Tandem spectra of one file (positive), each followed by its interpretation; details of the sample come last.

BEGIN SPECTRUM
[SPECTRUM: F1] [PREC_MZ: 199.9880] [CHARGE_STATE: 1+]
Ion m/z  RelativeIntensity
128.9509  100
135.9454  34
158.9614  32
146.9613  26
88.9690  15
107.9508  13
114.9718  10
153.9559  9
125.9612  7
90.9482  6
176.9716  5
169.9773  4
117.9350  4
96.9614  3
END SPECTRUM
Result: Likely inorganic or metal-containing ion. It comes off at 274 s.

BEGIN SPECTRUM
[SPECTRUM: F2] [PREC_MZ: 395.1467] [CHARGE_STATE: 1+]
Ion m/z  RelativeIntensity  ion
377.1357  100  C21H22NaO5+ (H2O lost)
395.1464  96  C21H24NaO6+ precursor
349.1410  58  C20H22NaO4+ (CH2O2 lost)
END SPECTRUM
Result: Best ion formula, uncertain: C21H24NaO6+. It comes off at 278 s.
Possible structures for C21H24O6 [M+Na]+ (probability): Rishirilide B, CC(C)CCC1(O)c2cc3c(O)cccc3cc2C(=O)C(C)C1(O)C(=O)O, p=43% | none of these, p=57%

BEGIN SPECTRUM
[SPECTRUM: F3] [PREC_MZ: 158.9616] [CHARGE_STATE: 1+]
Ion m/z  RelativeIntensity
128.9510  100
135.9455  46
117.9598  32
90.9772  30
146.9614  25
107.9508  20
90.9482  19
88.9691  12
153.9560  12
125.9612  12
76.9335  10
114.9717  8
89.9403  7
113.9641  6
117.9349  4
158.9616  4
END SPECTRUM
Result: Likely inorganic or metal-containing ion. It comes off at 304 s.

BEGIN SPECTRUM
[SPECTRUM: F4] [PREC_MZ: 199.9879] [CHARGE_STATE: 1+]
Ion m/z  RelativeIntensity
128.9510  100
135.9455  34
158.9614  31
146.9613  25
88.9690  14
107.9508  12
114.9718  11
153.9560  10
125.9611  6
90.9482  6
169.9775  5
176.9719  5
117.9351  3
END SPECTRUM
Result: Likely inorganic or metal-containing ion. It comes off at 302 s.

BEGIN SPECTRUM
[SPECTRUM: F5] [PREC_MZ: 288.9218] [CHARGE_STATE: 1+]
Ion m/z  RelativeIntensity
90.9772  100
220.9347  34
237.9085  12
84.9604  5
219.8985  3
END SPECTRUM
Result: Likely inorganic or metal-containing ion. It comes off at 274 s.

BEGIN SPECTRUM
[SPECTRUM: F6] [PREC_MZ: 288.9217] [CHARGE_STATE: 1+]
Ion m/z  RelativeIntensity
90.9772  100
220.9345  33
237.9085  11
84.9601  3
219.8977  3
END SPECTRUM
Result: Likely inorganic or metal-containing ion. It comes off at 279 s.

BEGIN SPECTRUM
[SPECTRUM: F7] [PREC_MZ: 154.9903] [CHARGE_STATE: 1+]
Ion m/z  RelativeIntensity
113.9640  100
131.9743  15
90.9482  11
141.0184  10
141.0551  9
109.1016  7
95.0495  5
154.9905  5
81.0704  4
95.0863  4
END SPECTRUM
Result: Reads as iron adduct ion (FeC4H7N2O+). It comes off at 277 s.

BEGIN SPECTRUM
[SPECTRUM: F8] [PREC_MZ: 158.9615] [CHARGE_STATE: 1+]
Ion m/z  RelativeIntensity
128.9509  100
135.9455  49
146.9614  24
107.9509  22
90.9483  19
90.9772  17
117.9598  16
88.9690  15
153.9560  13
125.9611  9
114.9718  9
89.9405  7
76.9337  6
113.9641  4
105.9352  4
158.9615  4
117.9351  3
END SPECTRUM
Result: Likely inorganic or metal-containing ion. It comes off at 271 s.

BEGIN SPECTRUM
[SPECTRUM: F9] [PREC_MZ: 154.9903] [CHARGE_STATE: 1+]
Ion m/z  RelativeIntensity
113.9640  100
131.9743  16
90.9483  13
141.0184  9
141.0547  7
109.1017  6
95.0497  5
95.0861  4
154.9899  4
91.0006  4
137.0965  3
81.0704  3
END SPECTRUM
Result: Reads as iron adduct ion (FeC4H7N2O+). It comes off at 282 s.

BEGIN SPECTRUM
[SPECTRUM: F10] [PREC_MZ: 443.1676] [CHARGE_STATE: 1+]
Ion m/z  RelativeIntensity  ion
443.1677  100  C22H28NaO8+ precursor
351.1207  31  C19H20NaO5+ (C3H8O3 lost)
411.1410  20  C21H24NaO7+ (CH4O lost)
353.1371  14  C19H22NaO5+ (C3H6O3 lost)
163.0730  9  C8H12NaO2+
212.0444  4  C11H9NaO3+•
367.1524  4  C20H24NaO5+ (C2H4O3 lost)
365.1363  3  C20H22NaO5+ (C2H6O3 lost)
383.1481  3  C20H24NaO6+ (C2H4O2 lost)
90.9772  3
280.1073  2
310.0882  2
184.8593  2
310.0525  1
95.8573  1
END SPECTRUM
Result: C22H28NaO8+; most likely C22H28O8 as [M+Na]+. No structure assigned. It comes off at 265 s.

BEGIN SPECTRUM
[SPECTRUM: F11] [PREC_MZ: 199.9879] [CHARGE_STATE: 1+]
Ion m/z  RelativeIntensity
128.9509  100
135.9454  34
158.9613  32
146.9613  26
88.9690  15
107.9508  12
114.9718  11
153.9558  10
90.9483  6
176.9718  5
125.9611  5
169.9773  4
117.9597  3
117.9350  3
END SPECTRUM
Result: Likely inorganic or metal-containing ion. It comes off at 310 s.

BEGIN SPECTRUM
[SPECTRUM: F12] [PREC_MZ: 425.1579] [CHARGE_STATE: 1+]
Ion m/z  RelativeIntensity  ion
425.1573  100  C22H26NaO7+ precursor
381.1678  16  C21H26NaO5+ (CO2 lost)
349.1413  14  C20H22NaO4+ (C2H4O3 lost)
220.9343  9
90.9772  9
288.9227  3
393.1301  2
310.0985  1
200.1783  1
310.2939  1
END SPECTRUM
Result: Best ion formula, uncertain: C22H26NaO7+. Another ion of the same compound would help confirm this. It comes off at 300 s.

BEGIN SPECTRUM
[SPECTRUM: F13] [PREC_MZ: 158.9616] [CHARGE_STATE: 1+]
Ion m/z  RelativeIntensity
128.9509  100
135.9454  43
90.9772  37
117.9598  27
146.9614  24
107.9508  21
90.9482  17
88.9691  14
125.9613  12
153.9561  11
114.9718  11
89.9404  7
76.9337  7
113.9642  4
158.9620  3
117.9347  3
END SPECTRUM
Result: Likely inorganic or metal-containing ion. It comes off at 310 s.

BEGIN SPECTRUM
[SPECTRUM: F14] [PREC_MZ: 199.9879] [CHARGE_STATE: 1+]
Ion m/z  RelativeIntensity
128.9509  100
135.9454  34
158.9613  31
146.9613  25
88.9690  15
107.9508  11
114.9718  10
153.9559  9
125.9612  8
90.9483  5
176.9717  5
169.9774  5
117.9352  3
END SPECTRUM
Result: Likely inorganic or metal-containing ion. It comes off at 280 s.

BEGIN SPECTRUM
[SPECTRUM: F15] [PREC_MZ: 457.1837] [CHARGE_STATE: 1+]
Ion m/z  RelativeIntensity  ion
425.1570  100  C22H26NaO7+ (CH4O lost)
457.1830  88  C23H30NaO8+ precursor
439.1723  13  C23H28NaO7+ (H2O lost)
184.8889  4
END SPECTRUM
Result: Best ion formula, uncertain: C23H30NaO8+. It comes off at 289 s.
Possible structures for C23H30O8 [M+Na]+ (probability): Isomandapamate, C=C(C)C1CC2(OC)OC3(C=C2C(=O)OC)C1C=C(C(=O)OC)C1C(O)CC(C)(O)C13, p=14% | none of these, p=86%

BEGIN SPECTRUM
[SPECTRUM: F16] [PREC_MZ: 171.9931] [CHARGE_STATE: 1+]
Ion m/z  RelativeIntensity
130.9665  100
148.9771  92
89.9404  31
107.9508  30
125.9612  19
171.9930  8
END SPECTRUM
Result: Likely inorganic or metal-containing ion. It comes off at 272 s.

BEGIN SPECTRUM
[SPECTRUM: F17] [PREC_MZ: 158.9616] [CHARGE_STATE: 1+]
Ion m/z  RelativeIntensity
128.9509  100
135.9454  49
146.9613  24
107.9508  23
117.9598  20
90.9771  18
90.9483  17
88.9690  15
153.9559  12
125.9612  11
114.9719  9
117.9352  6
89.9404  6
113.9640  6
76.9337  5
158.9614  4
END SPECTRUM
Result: Likely inorganic or metal-containing ion. It comes off at 276 s.

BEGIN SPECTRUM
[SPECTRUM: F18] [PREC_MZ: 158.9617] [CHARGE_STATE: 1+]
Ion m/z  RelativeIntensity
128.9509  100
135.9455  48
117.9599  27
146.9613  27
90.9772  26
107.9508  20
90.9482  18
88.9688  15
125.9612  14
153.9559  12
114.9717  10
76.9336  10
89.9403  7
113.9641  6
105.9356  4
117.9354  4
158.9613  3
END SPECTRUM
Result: Likely inorganic or metal-containing ion. It comes off at 293 s.

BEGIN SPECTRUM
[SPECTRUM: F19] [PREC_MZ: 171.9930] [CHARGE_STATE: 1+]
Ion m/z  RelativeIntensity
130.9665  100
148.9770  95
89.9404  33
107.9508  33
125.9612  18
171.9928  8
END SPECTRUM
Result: Likely inorganic or metal-containing ion. It comes off at 277 s.

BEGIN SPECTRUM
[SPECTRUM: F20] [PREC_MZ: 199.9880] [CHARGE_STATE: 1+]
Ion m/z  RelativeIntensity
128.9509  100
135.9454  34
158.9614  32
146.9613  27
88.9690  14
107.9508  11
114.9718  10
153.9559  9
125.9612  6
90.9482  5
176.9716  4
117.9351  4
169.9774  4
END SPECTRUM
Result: Likely inorganic or metal-containing ion. It comes off at 269 s.

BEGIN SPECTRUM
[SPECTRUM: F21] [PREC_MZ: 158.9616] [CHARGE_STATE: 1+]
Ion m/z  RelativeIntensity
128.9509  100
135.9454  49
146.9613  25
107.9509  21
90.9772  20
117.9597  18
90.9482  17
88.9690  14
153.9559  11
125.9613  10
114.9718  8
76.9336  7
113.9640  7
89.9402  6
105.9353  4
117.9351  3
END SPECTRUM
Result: Likely inorganic or metal-containing ion. It comes off at 281 s.

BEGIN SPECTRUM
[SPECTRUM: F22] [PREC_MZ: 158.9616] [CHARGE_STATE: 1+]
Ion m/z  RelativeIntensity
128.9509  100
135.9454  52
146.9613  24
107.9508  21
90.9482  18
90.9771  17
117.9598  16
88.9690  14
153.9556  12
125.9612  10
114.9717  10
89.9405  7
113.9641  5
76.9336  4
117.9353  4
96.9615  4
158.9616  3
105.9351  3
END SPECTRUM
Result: Likely inorganic or metal-containing ion. It comes off at 266 s.

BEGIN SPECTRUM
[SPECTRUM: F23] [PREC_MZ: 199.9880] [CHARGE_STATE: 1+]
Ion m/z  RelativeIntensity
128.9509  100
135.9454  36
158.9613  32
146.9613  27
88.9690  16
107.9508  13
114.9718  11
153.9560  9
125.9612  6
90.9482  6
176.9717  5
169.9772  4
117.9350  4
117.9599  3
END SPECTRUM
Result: Likely inorganic or metal-containing ion. It comes off at 292 s.

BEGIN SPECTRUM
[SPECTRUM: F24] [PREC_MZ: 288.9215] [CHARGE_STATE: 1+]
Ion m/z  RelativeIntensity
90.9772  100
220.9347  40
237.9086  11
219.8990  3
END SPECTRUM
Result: Likely inorganic or metal-containing ion. It comes off at 285 s.

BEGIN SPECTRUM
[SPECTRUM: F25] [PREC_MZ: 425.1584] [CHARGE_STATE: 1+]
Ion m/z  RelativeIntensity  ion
425.1572  100  C22H26NaO7+ precursor
349.1410  41  C20H22NaO4+ (C2H4O3 lost)
381.1669  14  C21H26NaO5+ (CO2 lost)
90.9772  13
220.9344  12
85.0290  5  C4H5O2+
288.9216  5
379.1513  2  C21H24NaO5+ (CH2O2 lost)
310.0951  2
310.0624  2
212.0456  1
END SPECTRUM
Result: Best ion formula, uncertain: C22H26NaO7+. A better scan would help confirm this. It comes off at 308 s.

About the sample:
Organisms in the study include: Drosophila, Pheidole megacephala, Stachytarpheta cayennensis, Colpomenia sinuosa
Mass spectrometer: Q Exactive
Sample metadata: latitude and longitude as deposited: 21.64 N, 158.07 W; extract: methanol-water (4:1); material: insect; method: C18 reverse phase, positive mode, Q Exactive
Dataset: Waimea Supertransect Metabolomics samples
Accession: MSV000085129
